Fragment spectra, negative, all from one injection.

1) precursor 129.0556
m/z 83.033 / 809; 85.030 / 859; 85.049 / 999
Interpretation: Best ion formula, uncertain: C6H9O3-. The spectrum may be mixed. tR 211 s. Collision energy 30.

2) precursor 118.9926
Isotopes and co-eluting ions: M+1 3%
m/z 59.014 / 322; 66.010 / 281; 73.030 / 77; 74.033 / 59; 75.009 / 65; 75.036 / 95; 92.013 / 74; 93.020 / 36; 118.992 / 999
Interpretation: By mass alone: 59.014 C2H3O2-. tR 211 s. Collision energy 40.

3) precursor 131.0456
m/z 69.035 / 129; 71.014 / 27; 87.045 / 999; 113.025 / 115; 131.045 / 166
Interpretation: By mass alone: 87.045 C4H7O2-. The spectrum may be mixed. tR 212 s. Collision energy 50.

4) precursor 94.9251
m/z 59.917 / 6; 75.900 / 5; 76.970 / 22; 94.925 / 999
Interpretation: Likely inorganic or metal-containing ion. A better scan would help confirm this. (p = 0.78). tR 212 s. Collision energy 40.

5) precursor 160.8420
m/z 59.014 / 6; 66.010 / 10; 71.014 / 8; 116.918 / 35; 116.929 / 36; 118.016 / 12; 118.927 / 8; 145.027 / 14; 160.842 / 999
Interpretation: No confident match or formula. tR 212 s. Collision energy 40.

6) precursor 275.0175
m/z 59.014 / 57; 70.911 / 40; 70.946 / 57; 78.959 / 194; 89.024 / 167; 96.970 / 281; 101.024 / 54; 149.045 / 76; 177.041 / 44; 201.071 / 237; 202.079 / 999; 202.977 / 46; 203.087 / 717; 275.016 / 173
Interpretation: The ion is C6H12O10P-. Much of the strong signal is not assigned to this ion. The spectrum may be mixed. tR 213 s. Collision energy 30.

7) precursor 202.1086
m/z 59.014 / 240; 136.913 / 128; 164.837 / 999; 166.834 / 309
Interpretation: Best ion formula, uncertain: C9H16NO4-. tR 213 s. Collision energy 50.

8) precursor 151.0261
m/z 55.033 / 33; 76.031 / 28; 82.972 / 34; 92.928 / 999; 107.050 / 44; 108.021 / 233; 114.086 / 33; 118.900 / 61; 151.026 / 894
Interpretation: Best ion formula, uncertain: C5H3N4O2-. The spectrum may be mixed. tR 216 s. Collision energy 30.

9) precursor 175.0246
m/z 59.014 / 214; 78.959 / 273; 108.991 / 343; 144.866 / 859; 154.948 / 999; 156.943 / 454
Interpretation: Best ion formula, uncertain: C6H7O6-. Another ion of the same compound would help confirm this. tR 217 s. Collision energy 30.

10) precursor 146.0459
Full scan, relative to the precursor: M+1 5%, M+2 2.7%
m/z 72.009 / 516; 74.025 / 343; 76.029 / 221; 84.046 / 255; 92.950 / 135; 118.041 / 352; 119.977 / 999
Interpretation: The ion is C5H8NO4-. Much of the strong signal is not assigned to this ion. tR 218 s. Collision energy 30.

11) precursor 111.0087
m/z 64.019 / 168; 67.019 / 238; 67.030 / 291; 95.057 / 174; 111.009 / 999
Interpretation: Ion C5H3O3-, likely [M-H]- of C5H4O3; structure open. The spectrum may be mixed. tR 218 s. Collision energy 30.

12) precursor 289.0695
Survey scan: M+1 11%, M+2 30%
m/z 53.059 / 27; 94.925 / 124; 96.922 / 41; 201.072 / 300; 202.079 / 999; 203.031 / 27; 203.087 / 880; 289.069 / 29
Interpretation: The ion is C9H18ClO8-. Another ion of the same compound would help confirm this. Much of the strong signal is not assigned to this ion. tR 218 s. Collision energy 40.

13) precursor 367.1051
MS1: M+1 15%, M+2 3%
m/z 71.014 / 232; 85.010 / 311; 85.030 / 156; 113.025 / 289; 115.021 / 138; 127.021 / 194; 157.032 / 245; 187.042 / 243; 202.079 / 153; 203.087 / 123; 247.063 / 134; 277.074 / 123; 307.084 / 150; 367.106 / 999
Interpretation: Mass differences fit C2H4O2 to 307.084, C6H12O6 to 187.042. By mass alone: 113.025 C5H5O3-, 85.030 C4H5O2-, 71.014 C3H3O2-. Commonly read as 113.025 (hexuronic acid or hexose fragment), though other structures fit. tR 220 s. Collision energy 40.

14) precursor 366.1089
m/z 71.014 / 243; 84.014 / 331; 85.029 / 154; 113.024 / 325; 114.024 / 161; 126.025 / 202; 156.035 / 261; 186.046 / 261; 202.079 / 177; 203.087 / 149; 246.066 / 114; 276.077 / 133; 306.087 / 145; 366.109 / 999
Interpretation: Mass differences fit C2H4O2 to 306.087, C6H12O6 to 186.046. By mass alone: 113.024 C5H5O3-, 85.029 C4H5O2-, 71.014 C3H3O2-. Commonly read as 113.024 (hexuronic acid or hexose fragment), though other structures fit. tR 221 s. Collision energy 40.

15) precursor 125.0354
m/z 59.014 / 587 "C2H3O2- loss of C3H2N2"; 69.035 / 700 "C4H5O- loss of CN2O"; 81.035 / 312; 97.029 / 976; 125.036 / 999 "C5H5N2O2- precursor"
Interpretation: Ion C5H5N2O2-, likely [M-H]- of C5H6N2O2; structure open. (p = 0.98) The spectrum may be mixed. tR 221 s. Collision energy 30.
Possible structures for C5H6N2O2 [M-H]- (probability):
  Thymine, Cc1cnc(O)nc1O (0.17)
  none of these (0.83)

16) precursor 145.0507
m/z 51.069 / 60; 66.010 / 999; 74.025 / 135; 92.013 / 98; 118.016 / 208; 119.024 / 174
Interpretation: Best ion formula, uncertain: C6H9O4-. The spectrum may be mixed. tR 223 s. Collision energy 50.

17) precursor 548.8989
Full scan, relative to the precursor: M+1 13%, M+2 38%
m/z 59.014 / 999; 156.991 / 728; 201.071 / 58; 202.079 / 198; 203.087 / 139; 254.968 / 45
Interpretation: Probably not a sample metabolite as such: salt cluster ion, C6H8O14F6P2Na3-. (p = 0.82). tR 225 s. Collision energy 40.

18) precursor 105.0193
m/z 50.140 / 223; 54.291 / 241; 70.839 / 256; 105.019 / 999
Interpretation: The ion is C3H5O4-. A better scan would help confirm this. tR 226 s. Collision energy 30.

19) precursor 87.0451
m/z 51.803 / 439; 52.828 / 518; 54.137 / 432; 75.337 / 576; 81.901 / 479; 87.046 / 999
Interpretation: The ion is C4H7O2-. Possibly formed in the source. tR 226 s. Collision energy 30.

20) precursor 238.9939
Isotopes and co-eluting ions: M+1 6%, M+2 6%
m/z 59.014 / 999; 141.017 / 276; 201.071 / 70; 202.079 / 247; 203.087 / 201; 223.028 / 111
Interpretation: Probably not a sample metabolite as such: salt cluster ion, C4H9O8PNa-. (p = 0.92). tR 227 s. Collision energy 40.

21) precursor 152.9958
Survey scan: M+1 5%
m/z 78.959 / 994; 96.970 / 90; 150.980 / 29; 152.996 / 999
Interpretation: Likely inorganic or metal-containing ion. (p = 0.80). tR 227 s. Collision energy 40.

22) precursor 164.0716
m/z 54.335 / 23; 72.009 / 58 "C2H2NO2- loss of C7H8"; 107.799 / 20; 147.045 / 324 "C9H7O2- loss of NH3"; 164.072 / 999 "C9H10NO2- precursor"
Interpretation: [M-H]- of C9H11NO2: Phenylalanine, NC(Cc1ccccc1)C(=O)O. (p = 0.97). tR 228 s. Collision energy 10.
Possible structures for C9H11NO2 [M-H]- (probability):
  Phenylalanine, NC(Cc1ccccc1)C(=O)O (0.97)
  none of these (0.03)

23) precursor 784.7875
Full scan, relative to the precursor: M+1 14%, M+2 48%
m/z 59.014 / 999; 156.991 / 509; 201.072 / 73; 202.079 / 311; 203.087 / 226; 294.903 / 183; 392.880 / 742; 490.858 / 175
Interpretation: Probably not a sample metabolite as such: salt cluster ion, C9H13O24S2Na6K2-. (p = 0.81). tR 228 s. Collision energy 40.

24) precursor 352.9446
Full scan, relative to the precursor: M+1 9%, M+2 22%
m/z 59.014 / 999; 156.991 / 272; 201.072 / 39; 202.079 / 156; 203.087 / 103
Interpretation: Probably not a sample metabolite as such: salt cluster ion, C6H12O10PK2-. (p = 0.93). tR 229 s. Collision energy 40.

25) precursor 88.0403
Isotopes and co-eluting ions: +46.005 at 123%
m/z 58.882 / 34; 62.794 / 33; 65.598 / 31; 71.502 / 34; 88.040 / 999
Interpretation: Best ion formula, uncertain: C3H6NO2-. Possibly formed in the source. tR 229 s. Collision energy 40.

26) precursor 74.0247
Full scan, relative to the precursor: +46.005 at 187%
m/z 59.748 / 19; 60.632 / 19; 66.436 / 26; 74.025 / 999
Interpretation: The ion is C2H4NO2-. Possibly formed in the source. tR 230 s. Collision energy 20.

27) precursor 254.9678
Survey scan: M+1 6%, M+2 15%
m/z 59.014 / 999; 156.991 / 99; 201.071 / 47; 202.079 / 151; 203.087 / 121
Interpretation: Probably not a sample metabolite as such: salt cluster ion, C4H9O8PK-. (p = 0.96). tR 230 s. Collision energy 40.

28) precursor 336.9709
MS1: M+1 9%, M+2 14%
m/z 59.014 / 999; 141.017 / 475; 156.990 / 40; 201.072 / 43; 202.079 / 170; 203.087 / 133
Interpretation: Probably not a sample metabolite as such: salt cluster ion, C8H12O8NaK2-. (p = 0.80). tR 231 s. Collision energy 40.

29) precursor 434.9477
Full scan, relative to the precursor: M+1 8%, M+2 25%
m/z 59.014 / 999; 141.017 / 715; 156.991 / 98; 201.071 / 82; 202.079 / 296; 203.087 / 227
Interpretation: Probably not a sample metabolite as such: salt cluster ion, C8H15O12PNaK2-. (p = 0.79). tR 231 s. Collision energy 40.

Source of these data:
Instrument: Thermo Orbitrap Exploris 120
Preparation in this study: Cells extracted with cold 80% methanol, sonicated, dried and reconstituted. HILIC (Z-HILIC) LC with Orbitrap Exploris 120, negative ESI, full scan m/z 70-1050 at 120000 resolution, data-dependent MS2.
Run type: pooled QC
This injection: material: Tumor cells; chromatography: HILIC; Atlantis Premier BEH Z-HILIC Column (2.1 × 100 mm, 1.7 μm)
Project: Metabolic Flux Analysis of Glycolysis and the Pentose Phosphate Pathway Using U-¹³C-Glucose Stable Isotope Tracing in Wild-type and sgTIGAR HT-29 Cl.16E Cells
